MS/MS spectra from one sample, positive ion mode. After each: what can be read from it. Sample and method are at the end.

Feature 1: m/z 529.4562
(147.043,130) [C9H7O2+];
(165.053,203) [C9H9O3+];
(203.105,128) [C13H15O2+];
(221.117,237) [C13H17O3+];
(235.163,9);
(259.167,318) [C17H23O2+];
(277.179,59) [C17H25O3+];
(469.318,18);
(473.396,150) [C31H53O3+ (loss of C4H8)];
(529.461,999) [C35H61O3+ (precursor)]
Interpretation: Tentatively CCCCCCCCCCCCCCCCCCOC(=O)C=Cc1cc(C(C)(C)C)c(O)c(C(C)(C)C)c1 or a related isomer (C35H60O3, [M+H]+). RT = 497 s.
Structure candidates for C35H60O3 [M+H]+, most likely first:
- 67% CCCCCCCCCCCCCCCCCCOC(=O)C=Cc1cc(C(C)(C)C)c(O)c(C(C)(C)C)c1
- 33% not listed

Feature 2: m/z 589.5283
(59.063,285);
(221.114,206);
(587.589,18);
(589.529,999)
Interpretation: Ion formula C37H69N2O3+; adduct and structure open. This ion alone may not settle the call. RT = 491 s

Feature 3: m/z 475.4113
(107.050,452) [C7H7O+];
(121.064,32);
(149.060,506) [C9H9O2+];
(163.111,118) [C11H15O+];
(167.069,253) [C9H11O3+];
(205.122,31);
(251.051,61);
(419.226,26);
(419.350,999) [C27H47O3+ (loss of C4H8)];
(475.416,749) [C31H55O3+ (precursor)]
Interpretation: Tentatively octadecyl 3-(3-tert-butyl-4-hydroxyphenyl)propanoate, CCCCCCCCCCCCCCCCCCOC(=O)CCc1ccc(O)c(C(C)(C)C)c1 or a related isomer (C31H54O3, [M+H]+). RT = 490 s.
Structure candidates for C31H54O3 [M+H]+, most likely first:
- 58% octadecyl 3-(3-tert-butyl-4-hydroxyphenyl)propanoate, CCCCCCCCCCCCCCCCCCOC(=O)CCc1ccc(O)c(C(C)(C)C)c1
- 6% tetradecyl 3-(3,5-ditert-butyl-4-hydroxyphenyl)propanoate, CCCCCCCCCCCCCCOC(=O)CCc1cc(C(C)(C)C)c(O)c(C(C)(C)C)c1
- 4% octadecan-2-yl 3-(3-tert-butyl-4-hydroxyphenyl)propanoate, CCCCCCCCCCCCCCCCC(C)OC(=O)CCc1ccc(O)c(C(C)(C)C)c1
- 4% octadecyl 3-(2-tert-butyl-4-hydroxyphenyl)propanoate, CCCCCCCCCCCCCCCCCCOC(=O)CCc1ccc(O)cc1C(C)(C)C
- 28% not listed

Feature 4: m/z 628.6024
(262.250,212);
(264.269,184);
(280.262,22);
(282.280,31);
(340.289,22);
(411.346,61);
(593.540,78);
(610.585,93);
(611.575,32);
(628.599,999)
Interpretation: Ion formula C42H78NO2+; adduct and structure open. A better scan would help confirm this. RT = 488 s

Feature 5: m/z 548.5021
(107.049,201) [C7H7O+];
(149.058,374);
(163.109,62);
(167.069,224);
(205.120,32);
(219.171,41);
(419.351,898) [C27H47O3+];
(475.413,999) [C31H55O3+ (loss of C4H11N)];
(531.479,137) [C35H63O3+ (loss of NH3)];
(548.503,919) [C35H66NO3+ (precursor)]
Interpretation: [M+NH4]+ of C35H62O3; probably Irganox 1076, CCCCCCCCCCCCCCCCCCOC(=O)CCc1cc(C(C)(C)C)c(O)c(C(C)(C)C)c1 or a near isomer. RT = 488 s.
Structure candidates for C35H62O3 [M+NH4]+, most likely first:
- 39% Irganox 1076, CCCCCCCCCCCCCCCCCCOC(=O)CCc1cc(C(C)(C)C)c(O)c(C(C)(C)C)c1
- 3% octadecyl 3-(2,3-ditert-butyl-4-hydroxyphenyl)propanoate, CCCCCCCCCCCCCCCCCCOC(=O)CCc1ccc(O)c(C(C)(C)C)c1C(C)(C)C
- 58% not listed

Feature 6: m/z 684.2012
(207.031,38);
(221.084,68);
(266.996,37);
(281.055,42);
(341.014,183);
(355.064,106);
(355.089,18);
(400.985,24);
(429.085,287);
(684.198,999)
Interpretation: Reads as siloxane background ion. RT = 489 s

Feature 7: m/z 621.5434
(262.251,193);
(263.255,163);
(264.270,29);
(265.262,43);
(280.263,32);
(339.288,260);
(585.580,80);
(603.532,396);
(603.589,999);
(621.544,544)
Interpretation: Ion formula probably C39H73O5+. RT = 486 s

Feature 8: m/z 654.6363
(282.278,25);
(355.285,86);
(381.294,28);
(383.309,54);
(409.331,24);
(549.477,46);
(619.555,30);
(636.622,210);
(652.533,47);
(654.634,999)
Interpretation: Ion formula probably C41H84NO4+. A better scan would help confirm this. RT = 509 s

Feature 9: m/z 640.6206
(265.283,13);
(282.276,19);
(300.280,28);
(339.291,24);
(341.289,26);
(341.309,21);
(604.596,83);
(605.538,105);
(622.612,366) [C40H80NO3+ (loss of H2O)];
(640.621,999) [C40H82NO4+ (precursor)]
Interpretation: A weak lead: Cer 40:0;O3, C40H81NO4, [M+H]+. A better scan would help confirm this. RT = 494 s

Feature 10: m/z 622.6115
(224.236,28);
(236.237,300) [C16H30N+];
(250.252,21);
(254.248,41) [C16H32NO+];
(264.267,98) [C18H34N+];
(282.281,15);
(574.598,30);
(586.591,105) [C40H76NO+ (loss of 2 H2O)];
(604.601,999) [C40H78NO2+ (loss of H2O)];
(622.610,260) [C40H80NO3+ (precursor)]
Interpretation: A weak lead: Cer 40:1;O2, C40H79NO3, [M+H]+. RT = 511 s

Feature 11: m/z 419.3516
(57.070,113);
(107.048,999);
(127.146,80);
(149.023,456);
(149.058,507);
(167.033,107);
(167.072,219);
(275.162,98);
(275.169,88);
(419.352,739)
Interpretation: Ion formula probably C27H47O3+. Possibly formed in the source. RT = 493 s

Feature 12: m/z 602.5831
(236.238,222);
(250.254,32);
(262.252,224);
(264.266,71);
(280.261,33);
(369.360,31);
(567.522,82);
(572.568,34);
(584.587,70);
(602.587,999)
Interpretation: Ion formula probably C40H76NO2+. A better scan would help confirm this. RT = 483 s

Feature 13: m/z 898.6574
(627.472,8);
(715.601,23);
(779.613,14);
(838.683,102);
(838.734,9);
(839.586,121) [C49H85NaO7P+ (loss of C3H9N)];
(839.638,11);
(878.689,16);
(881.702,8);
(898.664,999) [C52H94NNaO7P+ (precursor)]
Interpretation: C52H94NNaO7P+; most likely C52H94NO7P as [M+Na]+. No structure assigned. A better scan would help confirm this. RT = 507 s

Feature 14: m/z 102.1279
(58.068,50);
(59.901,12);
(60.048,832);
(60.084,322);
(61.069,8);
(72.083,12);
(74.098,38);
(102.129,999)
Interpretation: Ion formula probably C6H16N+. RT = 495 s

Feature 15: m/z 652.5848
(264.268,66) [C18H34N+];
(265.264,27);
(339.285,308);
(353.303,289) [C22H41O3+];
(355.312,60);
(616.591,29);
(616.634,64);
(617.551,999) [C40H73O4+ (loss of H2O + NH3)];
(634.627,359);
(635.561,59) [C40H75O5+ (loss of NH3)]
Interpretation: C40H78NO5+; most likely C40H74O5 as [M+NH4]+. No structure assigned. A better scan would help confirm this. RT = 499 s

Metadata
Source given for the study: Homo sapiens
Title: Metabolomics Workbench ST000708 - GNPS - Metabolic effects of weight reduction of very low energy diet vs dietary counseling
